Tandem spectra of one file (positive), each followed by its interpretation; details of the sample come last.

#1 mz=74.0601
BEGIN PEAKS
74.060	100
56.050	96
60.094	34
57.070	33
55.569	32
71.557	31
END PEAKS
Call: Composition C3H8NO+; not identified further. This scan alone may not settle the call. Observed at 1.1 min. Energy setting: 53.

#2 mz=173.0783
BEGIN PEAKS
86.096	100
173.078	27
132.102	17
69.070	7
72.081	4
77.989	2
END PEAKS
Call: Unassigned. Observed at 1.1 min. Energy setting: 53.

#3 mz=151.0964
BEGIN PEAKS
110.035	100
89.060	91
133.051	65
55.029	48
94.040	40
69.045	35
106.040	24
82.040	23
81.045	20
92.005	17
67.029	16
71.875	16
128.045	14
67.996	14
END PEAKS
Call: Composition C6H15O4+; not identified further. The spectrum may be mixed. Observed at 1.1 min. Energy setting: 53.

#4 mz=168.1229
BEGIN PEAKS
89.060	100 C4H9O2+ (piece *CCOCCO)
151.096	49 C6H15O4+ loss of NH3
71.061	32
168.125	29 C6H18NO4+ precursor
110.060	27
140.082	14
150.092	11
92.002	11
133.087	10 C6H13O3+ loss of H2O + NH3
END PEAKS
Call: [M+NH4]+ of C6H14O4, probably Triethylene glycol, OCCOCCOCCO. Class: Organooxygen compounds. Observed at 1.1 min. Energy setting: 53.
Candidates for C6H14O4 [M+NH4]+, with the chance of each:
  Triethylene glycol, OCCOCCOCCO, p=0.76
  none of these, p=0.24

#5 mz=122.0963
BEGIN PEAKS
122.097	100 C8H12N+ precursor
105.070	25 C8H9+ loss of NH3
75.076	18
79.054	11 C6H7+ loss of C2H5N
92.004	6
95.049	5
107.073	4
53.039	4 C4H5+ loss of C4H7N
106.065	4 C7H8N+ loss of CH4
END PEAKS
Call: [M+H]+ of C8H11N; a weak lead is Phenethylamine, NCCc1ccccc1 or something close to it. Observed at 1.1 min. Energy setting: 53.
Candidates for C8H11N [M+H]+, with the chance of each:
  Phenethylamine, NCCc1ccccc1, p=0.28
  Phenylethylamine, CC(N)c1ccccc1, p=0.03
  none of these, p=0.69

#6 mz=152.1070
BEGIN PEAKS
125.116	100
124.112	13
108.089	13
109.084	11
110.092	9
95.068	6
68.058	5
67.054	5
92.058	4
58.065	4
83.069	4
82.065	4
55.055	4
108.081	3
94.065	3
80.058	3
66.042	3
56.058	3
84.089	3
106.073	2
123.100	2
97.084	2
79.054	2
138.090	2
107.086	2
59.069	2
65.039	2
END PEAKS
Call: Composition C9H14NO+; not identified further. This scan alone may not settle the call. Some main peaks are unassigned, so the spectrum may be mixed. Observed at 1.1 min. Energy setting: 53.

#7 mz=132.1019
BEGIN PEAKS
86.096	100 C5H12N+ loss of CH2O2
72.081	11 C4H10N+ loss of C2H4O2
69.070	7 C5H9+ loss of CH5NO2
90.055	7 C3H8NO2+ loss of C3H6
132.102	5 C6H14NO2+ precursor
END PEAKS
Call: [M+H]+ of C6H13NO2; a weak lead is Leucine, CC(C)CC(N)C(=O)O or something close to it. Class: Carboxylic acids and derivatives. Observed at 1.2 min. Energy setting: 53.
Candidates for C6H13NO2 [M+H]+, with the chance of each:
  Leucine, CC(C)CC(N)C(=O)O, p=0.28
  Isoleucine, CCC(C)C(N)C(=O)O, p=0.09
  none of these, p=0.63

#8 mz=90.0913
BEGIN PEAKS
72.081	100 C4H10N+ loss of H2O
90.091	58 C4H12NO+ precursor
70.065	11
56.050	2
57.058	2
END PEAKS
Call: [M+H]+ of C4H11NO, probably Dimethylethanolamine, CN(C)CCO. Class: Organonitrogen compounds. Observed at 1.2 min. Energy setting: 53.
Candidates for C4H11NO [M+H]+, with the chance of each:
  Dimethylethanolamine, CN(C)CCO, p=0.77
  none of these, p=0.23

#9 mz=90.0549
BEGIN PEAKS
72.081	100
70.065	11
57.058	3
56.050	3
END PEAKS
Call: Composition C3H8NO2+; not identified further. Some main peaks are unassigned, so the spectrum may be mixed. The spectrum may be mixed. Observed at 1.2 min. Energy setting: 53.

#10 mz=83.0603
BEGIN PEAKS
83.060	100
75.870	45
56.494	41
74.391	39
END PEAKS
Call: Ion formula probably C4H7N2+. This scan alone may not settle the call. Some main peaks are unassigned, so the spectrum may be mixed. Observed at 1.2 min. Energy setting: 53.

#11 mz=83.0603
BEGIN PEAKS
56.050	100 C3H6N+ loss of HCN
66.168	20
54.771	20
END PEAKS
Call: Ion C4H7N2+, likely [M+H]+ of C4H6N2; structure open. This scan alone may not settle the call. Observed at 1.2 min. Energy setting: 53.
Candidates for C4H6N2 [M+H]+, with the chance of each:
  Fomepizole, Cc1cn[nH]c1, p=0.19
  1-Methylimidazole, Cn1ccnc1, p=0.06
  none of these, p=0.75

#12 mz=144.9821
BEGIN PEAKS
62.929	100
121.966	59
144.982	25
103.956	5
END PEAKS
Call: Likely inorganic or metal-containing ion. Observed at 1.2 min. Energy setting: 53.

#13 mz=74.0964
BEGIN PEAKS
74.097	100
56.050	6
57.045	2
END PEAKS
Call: Composition C4H12N+; not identified further. This scan alone may not settle the call. Observed at 1.2 min. Energy setting: 53.

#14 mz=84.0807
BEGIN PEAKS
84.081	100 C5H10N+ precursor
56.050	25 C3H6N+ loss of C2H4
61.526	8
56.831	8
53.140	7
END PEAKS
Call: Ion C5H10N+, likely [M+H]+ of C5H9N; structure open. This scan alone may not settle the call. The spectrum may be mixed. Observed at 1.2 min. Energy setting: 53.
Candidates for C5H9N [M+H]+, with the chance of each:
  Pentanenitrile, CCCCC#N, p=0.29
  2-Methylbutyronitrile, CCC(C)C#N, p=0.03
  none of these, p=0.68

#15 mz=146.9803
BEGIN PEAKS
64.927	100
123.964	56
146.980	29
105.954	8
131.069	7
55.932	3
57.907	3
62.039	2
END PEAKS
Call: Likely inorganic or metal-containing ion. Observed at 1.3 min. Energy setting: 53.

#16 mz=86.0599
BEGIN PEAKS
86.060	100 C4H8NO+ precursor
58.065	32 C3H8N+ loss of CO
69.034	4 C4H5O+ loss of NH3
82.963	3
END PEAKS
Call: Ion C4H8NO+, likely [M+H]+ of C4H7NO; structure open. Observed at 1.3 min. Energy setting: 53.
Candidates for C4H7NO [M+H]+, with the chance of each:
  Methacrylamide, C=C(C)C(N)=O, p=0.17
  3-ethylaziridin-2-one, CCC1NC1=O, p=0.06
  3-iminobutan-2-one, CC(=N)C(C)=O, p=0.04
  2-Pyrrolidinone, OC1=NCCC1, p=0.03
  none of these, p=0.70

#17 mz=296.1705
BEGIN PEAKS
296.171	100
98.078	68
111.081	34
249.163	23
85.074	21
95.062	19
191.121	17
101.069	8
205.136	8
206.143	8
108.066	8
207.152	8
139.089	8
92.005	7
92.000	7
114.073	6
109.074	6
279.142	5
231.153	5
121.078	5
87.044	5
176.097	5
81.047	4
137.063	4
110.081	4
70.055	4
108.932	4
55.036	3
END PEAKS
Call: Unknown. Observed at 1.3 min. Energy setting: 53.

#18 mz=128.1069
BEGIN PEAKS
70.065	100 C4H8N+ loss of C3H6O
128.107	22 C7H14NO+ precursor
61.258	5
103.790	5
82.775	5
56.607	4
66.019	4
55.706	4
END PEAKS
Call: Composition C7H14NO+; not identified further. This scan alone may not settle the call. Observed at 1.3 min. Energy setting: 53.

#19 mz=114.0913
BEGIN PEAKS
114.091	100 C6H12NO+ precursor
72.081	34 C4H10N+ loss of C2H2O
60.045	33 C2H6NO+ loss of C4H6
86.071	21
55.055	16 C4H7+ loss of C2H5NO
104.082	13
73.065	10 C4H9O+ loss of C2H3N
72.044	6 C3H6NO+ loss of C3H6
61.908	2
END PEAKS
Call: Ion formula probably C6H12NO+. The spectrum may be mixed. Observed at 1.3 min. Energy setting: 53.

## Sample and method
MS platform: Thermo Q Exactive Orbitrap
Sample metadata: run type: blank
Title: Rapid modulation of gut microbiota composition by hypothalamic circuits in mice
